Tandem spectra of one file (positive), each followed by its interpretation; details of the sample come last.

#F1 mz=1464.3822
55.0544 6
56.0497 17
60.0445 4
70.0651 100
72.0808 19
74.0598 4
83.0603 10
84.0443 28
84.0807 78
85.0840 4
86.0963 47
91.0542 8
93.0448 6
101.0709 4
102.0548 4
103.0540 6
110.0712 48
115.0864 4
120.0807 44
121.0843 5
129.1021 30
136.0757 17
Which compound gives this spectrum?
By mass alone: 136.0757 C8H10NO+, 129.1021 C6H13N2O+, 120.0807 C8H10N+, 110.0712 C5H8N3+, 103.0540 C8H7+, 93.0448 C5H5N2+, 91.0542 C7H7+, 86.0963 C5H12N+, 84.0807 C5H10N+, 84.0443 C4H6NO+, 83.0603 C4H7N2+, 72.0808 C4H10N+, 70.0651 C4H8N+, 56.0497 C3H6N+, 55.0544 C4H7+. Commonly read as 136.0757 (tyrosine immonium), 120.0807 (phenylalanine immonium), 110.0712 (histidine immonium), though other structures fit. Retention 5.0 min.

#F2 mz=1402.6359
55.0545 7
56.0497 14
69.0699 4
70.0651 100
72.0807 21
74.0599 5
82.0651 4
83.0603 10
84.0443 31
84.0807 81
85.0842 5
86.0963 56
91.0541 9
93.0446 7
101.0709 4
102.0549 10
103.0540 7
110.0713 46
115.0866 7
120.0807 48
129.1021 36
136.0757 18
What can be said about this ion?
By mass alone: 136.0757 C8H10NO+, 129.1021 C6H13N2O+, 120.0807 C8H10N+, 115.0866 C5H11N2O+, 110.0713 C5H8N3+, 103.0540 C8H7+, 102.0549 C4H8NO2+, 93.0446 C5H5N2+, 91.0541 C7H7+, 86.0963 C5H12N+, 84.0807 C5H10N+, 84.0443 C4H6NO+, 83.0603 C4H7N2+, 72.0807 C4H10N+, 70.0651 C4H8N+, 56.0497 C3H6N+, 55.0545 C4H7+. Commonly read as 136.0757 (tyrosine immonium), 120.0807 (phenylalanine immonium), 110.0713 (histidine immonium), though other structures fit. Retention 5.0 min.

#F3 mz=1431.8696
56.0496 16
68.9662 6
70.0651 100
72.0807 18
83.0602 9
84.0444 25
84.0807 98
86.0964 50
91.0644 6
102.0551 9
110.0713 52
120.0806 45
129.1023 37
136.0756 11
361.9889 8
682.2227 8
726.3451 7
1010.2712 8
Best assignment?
By mass alone: 136.0756 C8H10NO+, 129.1023 C6H13N2O+, 120.0806 C8H10N+, 110.0713 C5H8N3+, 102.0551 C4H8NO2+, 86.0964 C5H12N+, 84.0807 C5H10N+, 84.0444 C4H6NO+, 83.0602 C4H7N2+, 72.0807 C4H10N+, 70.0651 C4H8N+, 56.0496 C3H6N+. Commonly read as 120.0806 (phenylalanine immonium), 110.0713 (histidine immonium), 86.0964 (leucine or isoleucine immonium), though other structures fit. Retention 5.0 min.

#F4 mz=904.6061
55.0545 7 C4H7+
56.0497 15 C3H6N+
70.0651 100 C4H8N+
71.0683 6
72.0807 36 C4H10N+
74.0598 8 C3H8NO+
84.0446 28 C4H6NO+
84.0807 52 C5H10N+
86.0964 65 C5H12N+
87.0549 7 C3H7N2O+
91.0544 7 C7H7+
91.0686 18
101.0705 8 C4H9N2O+
110.0713 46 C5H8N3+
115.0864 7 C5H11N2O+
120.0808 32 C8H10N+
129.1022 27 C6H13N2O+
136.0754 18 C8H10NO+
231.0392 6 C11H7N2O4+
853.1226 7
869.6204 9
889.2346 7
Identity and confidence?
A weak lead: CAR 16:2;O3, C23H41NO7, [2M+NH4]+. Another ion of the same compound would help confirm this. Retention 5.0 min.

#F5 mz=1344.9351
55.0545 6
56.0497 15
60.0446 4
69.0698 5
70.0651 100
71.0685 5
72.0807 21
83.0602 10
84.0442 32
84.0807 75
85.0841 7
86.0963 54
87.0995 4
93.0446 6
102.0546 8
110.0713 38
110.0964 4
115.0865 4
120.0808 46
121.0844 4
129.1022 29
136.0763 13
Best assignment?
By mass alone: 129.1022 C6H13N2O+, 120.0808 C8H10N+, 110.0713 C5H8N3+, 102.0546 C4H8NO2+, 93.0446 C5H5N2+, 86.0963 C5H12N+, 84.0807 C5H10N+, 84.0442 C4H6NO+, 83.0602 C4H7N2+, 72.0807 C4H10N+, 70.0651 C4H8N+, 69.0698 C5H9+, 56.0497 C3H6N+, 55.0545 C4H7+. Commonly read as 120.0808 (phenylalanine immonium), 110.0713 (histidine immonium), 86.0963 (leucine or isoleucine immonium), though other structures fit. Retention 5.0 min.

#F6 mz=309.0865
57.0337 7 C3H5O+
59.0493 75
91.0696 5
117.0910 16
123.1165 3
180.0803 9 C13H10N+
205.0759 9 C14H9N2+
206.0836 38 C14H10N2+•
207.0917 10 C14H11N2+
217.0757 5 C15H9N2+
234.0782 6
235.0865 8 C15H11N2O+
263.0810 100 C16H11N2O2+
281.0923 20 C16H13N2O3+
309.0867 78 C17H13N2O4+ (precursor)
Annotation?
Tentatively Flazin, O=C(O)c1cc2c([nH]c3ccccc32)c(-c2ccc(CO)o2)n1 (C17H12N2O4, [M+H]+). Likely class: Harmala alkaloids. Retention 5.0 min.
Structure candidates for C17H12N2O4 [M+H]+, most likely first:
66% Flazin, O=C(O)c1cc2c([nH]c3ccccc32)c(-c2ccc(CO)o2)n1
5% O=C1c2ncccc2-c2[nH]c(=O)c3cc(CO)c(CO)cc3c21
29% other

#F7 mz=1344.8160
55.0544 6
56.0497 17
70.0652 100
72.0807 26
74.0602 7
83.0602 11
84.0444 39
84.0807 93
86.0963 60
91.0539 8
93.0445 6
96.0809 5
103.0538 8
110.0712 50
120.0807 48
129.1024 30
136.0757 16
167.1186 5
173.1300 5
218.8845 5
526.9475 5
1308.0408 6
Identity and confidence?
By mass alone: 136.0757 C8H10NO+, 129.1024 C6H13N2O+, 120.0807 C8H10N+, 110.0712 C5H8N3+, 103.0538 C8H7+, 93.0445 C5H5N2+, 91.0539 C7H7+, 86.0963 C5H12N+, 84.0807 C5H10N+, 84.0444 C4H6NO+, 83.0602 C4H7N2+, 74.0602 C3H8NO+, 72.0807 C4H10N+, 70.0652 C4H8N+, 56.0497 C3H6N+, 55.0544 C4H7+. Commonly read as 136.0757 (tyrosine immonium), 120.0807 (phenylalanine immonium), 110.0712 (histidine immonium), though other structures fit. Retention 5.0 min.

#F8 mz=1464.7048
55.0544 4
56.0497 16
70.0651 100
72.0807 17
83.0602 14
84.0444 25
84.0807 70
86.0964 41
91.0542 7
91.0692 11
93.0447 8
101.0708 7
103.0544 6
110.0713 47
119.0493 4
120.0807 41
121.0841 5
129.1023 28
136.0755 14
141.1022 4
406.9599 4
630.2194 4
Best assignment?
By mass alone: 136.0755 C8H10NO+, 129.1023 C6H13N2O+, 120.0807 C8H10N+, 110.0713 C5H8N3+, 103.0544 C8H7+, 101.0708 C4H9N2O+, 93.0447 C5H5N2+, 91.0542 C7H7+, 86.0964 C5H12N+, 84.0807 C5H10N+, 84.0444 C4H6NO+, 83.0602 C4H7N2+, 72.0807 C4H10N+, 70.0651 C4H8N+, 56.0497 C3H6N+. Commonly read as 120.0807 (phenylalanine immonium), 110.0713 (histidine immonium), 86.0964 (leucine or isoleucine immonium), though other structures fit. Retention 5.0 min.

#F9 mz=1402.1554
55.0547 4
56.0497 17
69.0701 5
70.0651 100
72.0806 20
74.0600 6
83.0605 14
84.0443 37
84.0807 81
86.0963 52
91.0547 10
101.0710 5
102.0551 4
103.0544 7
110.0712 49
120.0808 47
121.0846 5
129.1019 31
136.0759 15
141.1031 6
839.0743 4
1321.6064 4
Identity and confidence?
By mass alone: 136.0759 C8H10NO+, 129.1019 C6H13N2O+, 120.0808 C8H10N+, 110.0712 C5H8N3+, 103.0544 C8H7+, 101.0710 C4H9N2O+, 91.0547 C7H7+, 86.0963 C5H12N+, 84.0807 C5H10N+, 84.0443 C4H6NO+, 83.0605 C4H7N2+, 74.0600 C3H8NO+, 72.0806 C4H10N+, 70.0651 C4H8N+, 69.0701 C5H9+, 56.0497 C3H6N+. Commonly read as 120.0808 (phenylalanine immonium), 110.0712 (histidine immonium), 86.0963 (leucine or isoleucine immonium), though other structures fit. Retention 5.0 min.

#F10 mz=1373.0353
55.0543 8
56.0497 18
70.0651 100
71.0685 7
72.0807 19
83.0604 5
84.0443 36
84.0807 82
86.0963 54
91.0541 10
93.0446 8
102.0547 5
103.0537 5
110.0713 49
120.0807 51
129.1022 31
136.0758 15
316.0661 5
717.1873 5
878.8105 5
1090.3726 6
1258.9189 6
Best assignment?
By mass alone: 136.0758 C8H10NO+, 129.1022 C6H13N2O+, 120.0807 C8H10N+, 110.0713 C5H8N3+, 103.0537 C8H7+, 102.0547 C4H8NO2+, 93.0446 C5H5N2+, 91.0541 C7H7+, 86.0963 C5H12N+, 84.0807 C5H10N+, 84.0443 C4H6NO+, 83.0604 C4H7N2+, 72.0807 C4H10N+, 70.0651 C4H8N+, 56.0497 C3H6N+, 55.0543 C4H7+. Commonly read as 136.0758 (tyrosine immonium), 120.0807 (phenylalanine immonium), 110.0713 (histidine immonium), though other structures fit. Retention 5.0 min.

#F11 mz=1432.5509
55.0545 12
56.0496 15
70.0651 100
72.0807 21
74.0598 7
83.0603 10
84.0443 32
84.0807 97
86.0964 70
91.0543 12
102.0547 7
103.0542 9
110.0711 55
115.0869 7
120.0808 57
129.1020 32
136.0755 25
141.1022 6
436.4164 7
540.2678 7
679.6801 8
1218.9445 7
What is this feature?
By mass alone: 141.1022 C7H13N2O+, 136.0755 C8H10NO+, 129.1020 C6H13N2O+, 120.0808 C8H10N+, 115.0869 C5H11N2O+, 110.0711 C5H8N3+, 103.0542 C8H7+, 102.0547 C4H8NO2+, 91.0543 C7H7+, 86.0964 C5H12N+, 84.0807 C5H10N+, 84.0443 C4H6NO+, 83.0603 C4H7N2+, 74.0598 C3H8NO+, 72.0807 C4H10N+, 70.0651 C4H8N+, 56.0496 C3H6N+, 55.0545 C4H7+. Commonly read as 136.0755 (tyrosine immonium), 120.0808 (phenylalanine immonium), 110.0711 (histidine immonium), though other structures fit. Retention 5.0 min.

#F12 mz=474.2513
58.9952 10 C2H3S+
67.0541 8 C5H7+
71.0854 16 C5H11+
76.0215 8 C2H6NS+
81.0698 11 C6H9+
85.0106 19 C4H5S+
86.0057 33 C3H4NS+
86.9898 9 C3H3OS+
91.0540 12 C7H7+
93.0696 8 C7H9+
99.0804 13 C6H11O+
102.0371 24 C4H8NS+
131.0158 20 C5H7O2S+
132.0113 100 C4H6NO2S+
148.0425 73 C5H10NO2S+
157.1007 8 C12H13+
176.0375 19 C6H10NO3S+
263.1997 9 C17H27O2+
275.2001 9 C18H27O2+
291.1946 14 C18H27O3+
438.2308 35 C23H36NO5S+
456.2401 32 C23H38NO6S+
What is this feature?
Ion C23H40NO7S+, likely [M+H]+ of C23H39NO7S; structure open. Retention 5.0 min.

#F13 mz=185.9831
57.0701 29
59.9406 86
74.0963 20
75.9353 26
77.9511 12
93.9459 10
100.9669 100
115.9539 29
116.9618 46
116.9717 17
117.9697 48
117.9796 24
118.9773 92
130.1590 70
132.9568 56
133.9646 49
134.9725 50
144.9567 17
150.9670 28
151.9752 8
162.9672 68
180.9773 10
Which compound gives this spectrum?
Reads as inorganic or metal-containing ion. Retention 5.0 min.

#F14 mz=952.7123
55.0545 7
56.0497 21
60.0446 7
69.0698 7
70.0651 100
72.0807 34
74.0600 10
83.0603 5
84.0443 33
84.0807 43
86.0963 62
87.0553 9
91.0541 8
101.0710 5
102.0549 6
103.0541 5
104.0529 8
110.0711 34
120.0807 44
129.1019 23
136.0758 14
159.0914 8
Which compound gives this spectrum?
By mass alone: 159.0914 C10H11N2+, 136.0758 C8H10NO+, 129.1019 C6H13N2O+, 120.0807 C8H10N+, 110.0711 C5H8N3+, 103.0541 C8H7+, 102.0549 C4H8NO2+, 101.0710 C4H9N2O+, 91.0541 C7H7+, 87.0553 C3H7N2O+, 86.0963 C5H12N+, 84.0807 C5H10N+, 84.0443 C4H6NO+, 83.0603 C4H7N2+, 74.0600 C3H8NO+, 72.0807 C4H10N+, 70.0651 C4H8N+, 69.0698 C5H9+, 60.0446 C2H6NO+, 56.0497 C3H6N+, 55.0545 C4H7+. Commonly read as 120.0807 (phenylalanine immonium), 110.0711 (histidine immonium), 86.0963 (leucine or isoleucine immonium), though other structures fit. Retention 5.1 min.

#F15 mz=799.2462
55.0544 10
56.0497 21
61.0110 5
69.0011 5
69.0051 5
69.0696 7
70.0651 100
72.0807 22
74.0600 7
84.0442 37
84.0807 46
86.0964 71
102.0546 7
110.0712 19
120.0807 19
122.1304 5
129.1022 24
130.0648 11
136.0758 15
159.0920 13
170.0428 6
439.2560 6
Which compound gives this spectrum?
By mass alone: 159.0920 C10H11N2+, 136.0758 C8H10NO+, 130.0648 C9H8N+, 129.1022 C6H13N2O+, 120.0807 C8H10N+, 110.0712 C5H8N3+, 102.0546 C4H8NO2+, 86.0964 C5H12N+, 84.0807 C5H10N+, 84.0442 C4H6NO+, 74.0600 C3H8NO+, 72.0807 C4H10N+, 70.0651 C4H8N+, 69.0696 C5H9+, 56.0497 C3H6N+, 55.0544 C4H7+. Commonly read as 136.0758 (tyrosine immonium), 120.0807 (phenylalanine immonium), 110.0712 (histidine immonium), though other structures fit. Retention 5.1 min.

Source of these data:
Sample origin: Mus musculus
MS platform: Q Exactive
Study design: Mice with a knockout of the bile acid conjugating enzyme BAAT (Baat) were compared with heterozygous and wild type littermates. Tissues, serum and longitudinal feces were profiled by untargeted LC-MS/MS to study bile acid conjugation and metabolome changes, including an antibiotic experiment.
Genotype: wild type
Material: cecum
Extract: 70% methanol
Data set: BAAT knockout mouse metabolome
